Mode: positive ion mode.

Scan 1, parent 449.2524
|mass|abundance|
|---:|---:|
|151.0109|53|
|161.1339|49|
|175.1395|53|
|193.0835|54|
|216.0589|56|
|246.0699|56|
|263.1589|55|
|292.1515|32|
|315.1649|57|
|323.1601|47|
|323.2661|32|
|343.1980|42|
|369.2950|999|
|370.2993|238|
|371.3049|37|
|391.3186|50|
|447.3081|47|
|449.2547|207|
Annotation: Tentatively 2-[2-(2-tetradecoxyethoxy)ethoxy]ethyl hydrogen sulfate, CCCCCCCCCCCCCCOCCOCCOCCOS(=O)(=O)O or a related isomer (C20H42O7S, [M+Na]+). Class: Organic sulfuric acids and derivatives. A better scan would help confirm this. Confidence 0.67. Observed at 403 s.
Possible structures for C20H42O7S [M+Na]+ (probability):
  0.67 2-[2-(2-tetradecoxyethoxy)ethoxy]ethyl hydrogen sulfate, CCCCCCCCCCCCCCOCCOCCOCCOS(=O)(=O)O
  0.33 something else

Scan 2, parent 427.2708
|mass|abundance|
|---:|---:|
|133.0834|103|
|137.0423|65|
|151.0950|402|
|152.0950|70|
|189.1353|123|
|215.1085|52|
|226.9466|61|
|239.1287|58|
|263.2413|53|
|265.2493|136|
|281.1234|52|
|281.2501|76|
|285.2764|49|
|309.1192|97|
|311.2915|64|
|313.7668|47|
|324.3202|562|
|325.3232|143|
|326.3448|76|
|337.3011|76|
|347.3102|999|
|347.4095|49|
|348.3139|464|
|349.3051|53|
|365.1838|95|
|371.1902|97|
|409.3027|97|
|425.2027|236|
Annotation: Ion formula C20H43O7S+; adduct and structure open. A better scan would help confirm this. Much of the strong signal is not assigned to this ion. Observed at 403 s.

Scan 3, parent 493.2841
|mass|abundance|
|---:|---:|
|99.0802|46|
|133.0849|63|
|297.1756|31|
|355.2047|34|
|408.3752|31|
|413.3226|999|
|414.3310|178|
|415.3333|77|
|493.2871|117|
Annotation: Likely CCCCCCCCCCCCCCOCCOCCOCCOCCOS(=O)(=O)O or a close isomer (C22H46O8S, [M+Na]+). Class: Organic sulfuric acids and derivatives. Confidence 0.72. Observed at 407 s.
Possible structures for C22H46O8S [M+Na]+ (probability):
  0.72 CCCCCCCCCCCCCCOCCOCCOCCOCCOS(=O)(=O)O
  0.28 something else

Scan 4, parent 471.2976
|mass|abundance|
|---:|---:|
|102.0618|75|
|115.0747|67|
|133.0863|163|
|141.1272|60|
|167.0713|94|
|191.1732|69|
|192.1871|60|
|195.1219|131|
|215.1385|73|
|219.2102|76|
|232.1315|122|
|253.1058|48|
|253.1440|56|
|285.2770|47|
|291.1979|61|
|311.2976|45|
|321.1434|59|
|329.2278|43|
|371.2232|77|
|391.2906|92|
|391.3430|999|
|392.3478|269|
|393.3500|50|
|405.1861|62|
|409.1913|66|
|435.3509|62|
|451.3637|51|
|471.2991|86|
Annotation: Tentatively CCCCCCCCCCCCCCOCCOCCOCCOCCOS(=O)(=O)O or a related isomer (C22H46O8S, [M+H]+). Class: Organic sulfuric acids and derivatives. A better scan would help confirm this. Confidence 0.65. Observed at 408 s.
Possible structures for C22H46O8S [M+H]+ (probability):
  0.65 CCCCCCCCCCCCCCOCCOCCOCCOCCOS(=O)(=O)O
  0.35 something else

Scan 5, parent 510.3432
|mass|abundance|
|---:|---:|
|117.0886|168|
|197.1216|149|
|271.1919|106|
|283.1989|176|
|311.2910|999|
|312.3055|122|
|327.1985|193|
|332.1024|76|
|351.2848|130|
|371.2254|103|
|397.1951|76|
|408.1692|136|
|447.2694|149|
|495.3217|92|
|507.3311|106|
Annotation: Ion formula probably C26H49NNaO7+. This ion alone may not settle the call. Observed at 409 s.

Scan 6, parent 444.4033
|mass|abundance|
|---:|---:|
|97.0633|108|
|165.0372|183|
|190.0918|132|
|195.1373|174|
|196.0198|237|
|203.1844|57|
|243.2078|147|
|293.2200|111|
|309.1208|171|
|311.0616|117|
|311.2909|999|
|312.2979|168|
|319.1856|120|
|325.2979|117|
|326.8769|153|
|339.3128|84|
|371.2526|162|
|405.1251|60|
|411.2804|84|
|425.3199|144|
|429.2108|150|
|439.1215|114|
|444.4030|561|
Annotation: Ion formula probably C26H54NO4+. A better scan would help confirm this. Much of the strong signal is not assigned to this ion. Observed at 409 s.

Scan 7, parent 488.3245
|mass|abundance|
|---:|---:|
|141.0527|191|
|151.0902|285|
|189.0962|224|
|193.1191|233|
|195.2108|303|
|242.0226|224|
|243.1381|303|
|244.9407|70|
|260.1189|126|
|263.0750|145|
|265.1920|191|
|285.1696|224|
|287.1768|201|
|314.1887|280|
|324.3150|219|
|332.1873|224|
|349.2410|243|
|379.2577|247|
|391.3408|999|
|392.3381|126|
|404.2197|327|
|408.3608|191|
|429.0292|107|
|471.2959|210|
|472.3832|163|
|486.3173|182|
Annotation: Ion formula C22H50NO8S+; adduct and structure open. A better scan would help confirm this. Observed at 409 s.

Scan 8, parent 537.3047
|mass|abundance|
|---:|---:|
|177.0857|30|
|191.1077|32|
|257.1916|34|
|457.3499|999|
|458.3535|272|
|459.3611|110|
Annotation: Tentatively CCCCCCCCCCCCCCOCCOCCOCCOCCOCCOS(=O)(=O)O or a related isomer (C24H50O9S, [M+Na]+). Class: Organic sulfuric acids and derivatives. Confidence 0.69. Observed at 410 s.
Possible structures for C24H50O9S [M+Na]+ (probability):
  0.69 CCCCCCCCCCCCCCOCCOCCOCCOCCOCCOS(=O)(=O)O
  0.31 something else

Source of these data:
Sample origin: Homo sapiens
MS platform: maXis
Preparation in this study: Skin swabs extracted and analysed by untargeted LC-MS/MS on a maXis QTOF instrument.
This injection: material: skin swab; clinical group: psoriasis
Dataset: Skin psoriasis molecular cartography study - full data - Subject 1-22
